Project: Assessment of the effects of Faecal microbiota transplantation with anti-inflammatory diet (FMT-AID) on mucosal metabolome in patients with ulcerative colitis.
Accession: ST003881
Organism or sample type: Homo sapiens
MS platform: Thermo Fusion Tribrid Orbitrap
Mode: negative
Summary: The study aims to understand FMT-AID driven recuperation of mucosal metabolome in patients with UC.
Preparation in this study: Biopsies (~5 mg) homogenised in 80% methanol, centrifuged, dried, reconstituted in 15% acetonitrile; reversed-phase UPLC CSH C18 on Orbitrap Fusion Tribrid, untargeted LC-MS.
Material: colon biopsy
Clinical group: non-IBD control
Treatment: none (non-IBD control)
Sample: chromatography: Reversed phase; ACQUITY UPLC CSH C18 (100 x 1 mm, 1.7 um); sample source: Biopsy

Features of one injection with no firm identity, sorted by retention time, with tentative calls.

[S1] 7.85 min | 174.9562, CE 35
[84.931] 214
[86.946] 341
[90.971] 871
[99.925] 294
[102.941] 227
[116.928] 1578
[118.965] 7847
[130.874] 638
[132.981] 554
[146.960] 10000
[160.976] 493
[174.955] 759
Reads as calcium adduct ion (CaC3H3O6-). Confidence 0.89.

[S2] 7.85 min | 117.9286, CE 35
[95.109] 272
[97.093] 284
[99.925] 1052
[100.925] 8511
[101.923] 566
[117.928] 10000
Likely inorganic or metal-containing ion. This scan alone may not settle the call. Confidence 0.78.

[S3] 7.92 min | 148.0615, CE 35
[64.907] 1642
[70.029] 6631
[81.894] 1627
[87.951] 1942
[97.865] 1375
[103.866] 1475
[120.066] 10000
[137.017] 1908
Tentative composition C5H10NO4-. This scan alone may not settle the call. Confidence 0.89.
Peaks:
70.029 C3H4NO- (loss of C2H6O3)
120.066 C4H10NO3- (loss of CO)

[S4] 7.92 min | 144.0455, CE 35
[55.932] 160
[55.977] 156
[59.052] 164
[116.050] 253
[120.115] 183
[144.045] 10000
Likely formula C9H7NO ([M-H]-, ion C9H6NO-).

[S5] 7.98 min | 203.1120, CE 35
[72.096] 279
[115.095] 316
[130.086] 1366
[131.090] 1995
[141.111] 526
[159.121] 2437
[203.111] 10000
The ion is C9H16NO4-. What was isolated is the M+1 isotope of that ion.

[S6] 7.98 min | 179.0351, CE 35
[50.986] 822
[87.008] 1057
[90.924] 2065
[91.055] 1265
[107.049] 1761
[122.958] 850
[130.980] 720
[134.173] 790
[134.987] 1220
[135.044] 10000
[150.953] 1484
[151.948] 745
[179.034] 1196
Likely formula C9H8O4 ([M-H]-, ion C9H7O4-). This scan alone may not settle the call. Confidence 0.89.
Ranked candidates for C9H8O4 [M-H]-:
Caffeic acid, O=C(O)C=Cc1ccc(O)c(O)c1 (0.27)
5-Acetylsalicylic acid, CC(=O)c1ccc(O)c(C(=O)O)c1 (0.07)
COC(=O)c1ccc(C(=O)O)cc1 (0.03)
not listed (0.63)
Peaks:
87.008 C3H3O3- (loss of C6H4O)
91.055 C7H7- (loss of C2O4)
107.049 C7H7O- (loss of C2O3)
135.044 C8H7O2- (loss of CO2)
179.034 C9H7O4- (precursor)

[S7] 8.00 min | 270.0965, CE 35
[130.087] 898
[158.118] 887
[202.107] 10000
Likely formula C9H17NO4 ([M-H+HCOONa]-, ion C10H17NNaO6-). Class: Carboxylic acids and derivatives. This ion alone may not settle the call. Confidence 0.85.
Peaks:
130.087 C6H12NO2-
158.118 C8H16NO2-
202.107 C9H16NO4- (loss of CHNaO2)

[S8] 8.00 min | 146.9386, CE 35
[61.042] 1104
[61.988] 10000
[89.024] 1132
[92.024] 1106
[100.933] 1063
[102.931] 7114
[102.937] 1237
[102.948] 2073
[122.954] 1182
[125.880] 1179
No annotation. The spectrum may be mixed.
